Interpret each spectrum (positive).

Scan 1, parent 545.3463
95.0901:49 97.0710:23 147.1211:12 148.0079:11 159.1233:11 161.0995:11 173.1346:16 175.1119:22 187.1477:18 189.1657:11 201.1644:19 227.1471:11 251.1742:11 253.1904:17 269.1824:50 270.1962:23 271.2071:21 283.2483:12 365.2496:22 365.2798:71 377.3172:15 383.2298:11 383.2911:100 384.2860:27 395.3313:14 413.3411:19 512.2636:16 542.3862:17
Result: Ion formula C32H49O7+; adduct and structure open. Some main peaks are unassigned, so the spectrum may be mixed. Elutes at 5.1 min.

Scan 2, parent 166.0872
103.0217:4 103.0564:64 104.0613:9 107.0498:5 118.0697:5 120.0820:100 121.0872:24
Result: Precursor loses CH2O2 to 120.0820. Low-mass fragments fit 120.0820 C8H10N+. Often a marker: 120.0820 (phenylalanine immonium); isomers are possible. Elutes at 1.6 min.

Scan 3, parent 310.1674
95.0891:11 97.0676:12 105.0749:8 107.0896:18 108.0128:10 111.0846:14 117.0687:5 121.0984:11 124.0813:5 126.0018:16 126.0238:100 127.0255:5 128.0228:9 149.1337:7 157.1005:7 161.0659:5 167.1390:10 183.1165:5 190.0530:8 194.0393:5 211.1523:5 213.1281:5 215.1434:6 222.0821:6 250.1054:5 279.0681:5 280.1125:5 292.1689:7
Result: Likely formula C13H27NO5S ([M+H]+, ion C13H28NO5S+). Some main peaks are unassigned, so the spectrum may be mixed. Elutes at 3.4 min.

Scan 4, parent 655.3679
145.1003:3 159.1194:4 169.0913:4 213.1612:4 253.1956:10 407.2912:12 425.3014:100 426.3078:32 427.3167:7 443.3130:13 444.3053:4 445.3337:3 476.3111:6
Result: Likely formula C34H54O12 ([M+H]+, ion C34H55O12+). Elutes at 4.8 min.

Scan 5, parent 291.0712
158.9924:5[C4N4NaO2+] 159.0309:100 160.0415:5 163.0811:4 174.0103:6 174.0403:47[C6H8NO5+] 175.0417:11 177.0445:4 184.9776:10
Result: [M+Na]+ of C10H12N4O5, probably Inosine, O=c1nc[nH]c2c1ncn2C1OC(CO)C(O)C1O. Class: Purine nucleosides. Elutes at 0.4 min.
Possible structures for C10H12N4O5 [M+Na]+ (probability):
Inosine, O=c1nc[nH]c2c1ncn2C1OC(CO)C(O)C1O, p=0.76
O=C1N=CN=C2C1C=NN2C1OC(CO)C(O)C1O, p=0.04
not listed, p=0.20

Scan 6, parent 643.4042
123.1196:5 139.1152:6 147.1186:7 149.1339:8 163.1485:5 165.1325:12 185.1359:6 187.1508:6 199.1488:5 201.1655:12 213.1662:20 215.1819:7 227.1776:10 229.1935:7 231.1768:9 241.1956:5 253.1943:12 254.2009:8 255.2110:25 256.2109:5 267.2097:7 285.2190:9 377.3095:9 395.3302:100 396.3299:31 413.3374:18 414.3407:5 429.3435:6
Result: Low-mass fragments fit 163.1485 C12H19+, 149.1339 C11H17+. Elutes at 4.8 min.

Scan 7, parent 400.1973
105.0720:5 109.0956:4 121.1048:6 123.1168:8[C9H15+] 125.0579:4 125.9977:4 126.0260:28 137.0900:6 137.1062:7 148.0051:6 149.0998:13 151.1162:5 159.0760:3 161.1325:6[C12H17+] 165.0922:100[C10H13O2+] 166.0966:12 167.1007:5 169.1195:4 173.1390:4[C7H17N4O+] 177.0870:9[C6H13N2O4+] 188.1095:5 189.1316:9 191.1465:4 205.1228:10[C13H17O2+] 207.1330:11 239.0661:4 243.1644:3 294.1464:6[C14H20N3O4+]
Result: Best ion formula, uncertain: C20H26N5O4+. Elutes at 3.0 min.

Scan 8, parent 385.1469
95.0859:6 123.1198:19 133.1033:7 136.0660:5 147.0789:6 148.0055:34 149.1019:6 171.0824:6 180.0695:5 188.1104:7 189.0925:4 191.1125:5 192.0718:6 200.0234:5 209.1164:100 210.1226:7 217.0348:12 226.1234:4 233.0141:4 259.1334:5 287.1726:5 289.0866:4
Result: Precursor loses C6H8O6 to 209.1164. Low-mass fragments fit 95.0859 C7H11+. Elutes at 3.3 min.

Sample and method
Source given for the study: animalia
MS platform: maXis
Preparation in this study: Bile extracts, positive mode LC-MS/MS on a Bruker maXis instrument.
Material: bile
Method: positive mode LC-MS/MS, maXis
Project: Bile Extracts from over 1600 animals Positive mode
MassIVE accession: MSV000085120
